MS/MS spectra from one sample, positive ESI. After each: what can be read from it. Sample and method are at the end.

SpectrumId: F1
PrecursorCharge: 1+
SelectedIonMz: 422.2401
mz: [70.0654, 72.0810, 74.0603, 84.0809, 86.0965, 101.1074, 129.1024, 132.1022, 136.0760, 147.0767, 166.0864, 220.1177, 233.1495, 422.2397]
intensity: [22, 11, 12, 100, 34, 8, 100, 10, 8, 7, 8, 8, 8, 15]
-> C20H32N5O5+; most likely C20H31N5O5 as [M+H]+. No structure assigned. Confidence 0.81. Elutes at 35 s.
Peak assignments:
  70.0654 C4H8N+
  72.0810 C4H10N+
  74.0603 C3H8NO+
  84.0809 C5H10N+
  86.0965 C5H12N+
  101.1074 C5H13N2+
  129.1024 C6H13N2O+
  132.1022 C6H14NO2+
  136.0760 C8H10NO+
  147.0767 C5H11N2O3+
  166.0864 C9H12NO2+
  220.1177 C9H18NO5+
  233.1495 C10H21N2O4+
  422.2397 C20H32N5O5+ (precursor)

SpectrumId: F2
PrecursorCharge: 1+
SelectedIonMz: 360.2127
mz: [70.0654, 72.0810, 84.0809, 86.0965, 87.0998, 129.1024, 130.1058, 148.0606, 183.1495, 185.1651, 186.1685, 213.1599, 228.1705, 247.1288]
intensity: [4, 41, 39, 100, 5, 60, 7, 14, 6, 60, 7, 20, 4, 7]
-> [M+H]+ of C16H29N3O6; a weak lead is Leu-Val-Glu, CC(C)CC(N)C(=O)NC(C(=O)NC(CCC(=O)O)C(=O)O)C(C)C or something close to it. Likely class: Polypeptides. Confidence 0.51. Elutes at 36 s.
Possible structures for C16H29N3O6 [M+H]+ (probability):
  Val-Ile-Glu, CCC(C)C(NC(=O)C(N)C(C)C)C(=O)NC(CCC(=O)O)C(=O)O 0.06
  Leu-Val-Glu, CC(C)CC(N)C(=O)NC(C(=O)NC(CCC(=O)O)C(=O)O)C(C)C 0.04
  Ile-Val-Glu, CCC(C)C(N)C(=O)NC(C(=O)NC(CCC(=O)O)C(=O)O)C(C)C 0.04
  not listed 0.86
Peak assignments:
  70.0654 C4H8N+
  72.0810 C4H10N+
  84.0809 C5H10N+
  86.0965 C5H12N+
  129.1024 C6H13N2O+
  148.0606 C5H10NO4+
  183.1495 C10H19N2O+
  185.1651 C10H21N2O+
  213.1599 C11H21N2O2+
  228.1705 C11H22N3O2+
  247.1288 C10H19N2O5+

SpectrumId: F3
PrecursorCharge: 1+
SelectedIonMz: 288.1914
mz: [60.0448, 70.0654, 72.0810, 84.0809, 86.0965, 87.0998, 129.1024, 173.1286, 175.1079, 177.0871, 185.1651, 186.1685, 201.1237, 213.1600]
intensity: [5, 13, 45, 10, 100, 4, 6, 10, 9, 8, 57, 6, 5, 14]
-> [M+H]+ of C13H25N3O4; a weak lead is Ile-Val-Gly, CCC(C)C(N)C(=O)NC(C(=O)NCC(=O)O)C(C)C or something close to it. Likely class: Polypeptides. Confidence 0.51. Elutes at 37 s.
Possible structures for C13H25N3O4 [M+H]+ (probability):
  Ile-Val-Gly, CCC(C)C(N)C(=O)NC(C(=O)NCC(=O)O)C(C)C 0.43
  Val-Ile-Gly, CCC(C)C(NC(=O)C(N)C(C)C)C(=O)NCC(=O)O 0.04
  not listed 0.53
Peak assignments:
  60.0448 C2H6NO+
  70.0654 C4H8N+
  72.0810 C4H10N+
  84.0809 C5H10N+
  86.0965 C5H12N+
  129.1024 C6H13N2O+
  173.1286 C8H17N2O2+
  175.1079 C7H15N2O3+
  177.0871 C6H13N2O4+
  185.1651 C10H21N2O+
  201.1237 C9H17N2O3+ (loss of C4H9NO)
  213.1600 C11H21N2O2+ (loss of C2H5NO2)

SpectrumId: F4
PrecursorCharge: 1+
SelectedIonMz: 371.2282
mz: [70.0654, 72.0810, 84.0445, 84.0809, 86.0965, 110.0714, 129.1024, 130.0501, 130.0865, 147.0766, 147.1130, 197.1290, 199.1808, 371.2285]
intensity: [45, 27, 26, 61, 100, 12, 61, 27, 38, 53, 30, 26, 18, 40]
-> Ion formula probably C17H31N4O5+. Confidence 0.75. Elutes at 39 s.
Peak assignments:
  70.0654 C4H8N+
  72.0810 C4H10N+
  84.0445 C4H6NO+
  84.0809 C5H10N+
  86.0965 C5H12N+
  110.0714 C5H8N3+
  129.1024 C6H13N2O+
  130.0501 C5H8NO3+
  130.0865 C6H12NO2+
  147.0766 C5H11N2O3+
  147.1130 C6H15N2O2+
  197.1290 C10H17N2O2+
  199.1808 C11H23N2O+
  371.2285 C17H31N4O5+ (precursor)

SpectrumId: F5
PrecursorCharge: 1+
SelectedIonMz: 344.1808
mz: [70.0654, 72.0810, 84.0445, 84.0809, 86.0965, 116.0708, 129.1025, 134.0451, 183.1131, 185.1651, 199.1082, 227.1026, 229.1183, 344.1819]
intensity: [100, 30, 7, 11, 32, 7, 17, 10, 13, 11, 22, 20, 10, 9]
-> [M+H]+ of C15H25N3O6; probably Pro-Glu-Val, CC(C)C(NC(=O)C(CCC(=O)O)NC(=O)C1CCCN1)C(=O)O or a near isomer. Confidence 0.72. Elutes at 41 s.
Possible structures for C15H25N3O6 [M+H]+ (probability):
  Pro-Glu-Val, CC(C)C(NC(=O)C(CCC(=O)O)NC(=O)C1CCCN1)C(=O)O 0.72
  not listed 0.28
Peak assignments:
  70.0654 C4H8N+
  72.0810 C4H10N+
  84.0445 C4H6NO+
  84.0809 C5H10N+
  86.0965 C5H12N+
  116.0708 C5H10NO2+
  129.1025 C6H13N2O+
  134.0451 C4H8NO4+
  183.1131 C9H15N2O2+
  185.1651 C10H21N2O+
  199.1082 C9H15N2O3+
  227.1026 C10H15N2O4+
  229.1183 C10H17N2O4+
  344.1819 C15H26N3O6+ (precursor)

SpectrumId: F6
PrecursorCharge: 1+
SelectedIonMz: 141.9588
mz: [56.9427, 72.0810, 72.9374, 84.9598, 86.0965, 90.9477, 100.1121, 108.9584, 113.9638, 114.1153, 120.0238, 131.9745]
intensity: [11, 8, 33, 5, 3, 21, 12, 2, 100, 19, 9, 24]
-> Likely inorganic or metal-containing ion. Confidence 0.80. Elutes at 41 s.

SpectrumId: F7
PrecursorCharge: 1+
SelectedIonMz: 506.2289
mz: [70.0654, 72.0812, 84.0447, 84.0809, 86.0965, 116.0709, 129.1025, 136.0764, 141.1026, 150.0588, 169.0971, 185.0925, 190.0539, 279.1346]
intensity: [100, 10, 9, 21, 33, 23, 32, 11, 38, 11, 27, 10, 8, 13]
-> C20H36N5O8S+; most likely C20H35N5O8S as [M+H]+. No structure assigned. Confidence 0.85. Elutes at 42 s.
Possible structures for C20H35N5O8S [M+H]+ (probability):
  CSCCC(NC(=O)C(NC(=O)C(CO)NC(=O)C1CCCN1C(=O)C(C)N)C(C)O)C(=O)O (in silico) 0.19
  not listed 0.81
Peak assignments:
  70.0654 C4H8N+
  72.0812 C4H10N+
  84.0447 C4H6NO+
  84.0809 C5H10N+
  86.0965 C5H12N+
  116.0709 C5H10NO2+
  129.1025 C6H13N2O+
  136.0764 C8H10NO+
  141.1026 C7H13N2O+
  150.0588 C5H12NO2S+
  169.0971 C8H13N2O2+
  185.0925 C8H13N2O3+
  190.0539 C7H12NO3S+
  279.1346 C14H19N2O4+

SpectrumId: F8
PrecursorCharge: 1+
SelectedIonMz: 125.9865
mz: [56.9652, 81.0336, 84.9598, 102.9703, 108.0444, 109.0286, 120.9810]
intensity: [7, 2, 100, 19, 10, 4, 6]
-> Probably not a sample metabolite as such: calcium adduct ion, CaC3H4NO2+. Confidence 0.65. Elutes at 42 s.

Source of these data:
Organism or sample type: Bifidobacterium adolescentis
Acquired on: Q Exactive
Preparation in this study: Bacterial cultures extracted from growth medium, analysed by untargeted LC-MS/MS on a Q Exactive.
Run details: material: bacterial culture; strain: G000010425 | Bifidobacterium adolescentis L2-32; time: 72 h; treatment: no bile acids (control)
Title: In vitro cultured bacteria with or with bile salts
Keywords: Bile acids, Mono-culture
MassIVE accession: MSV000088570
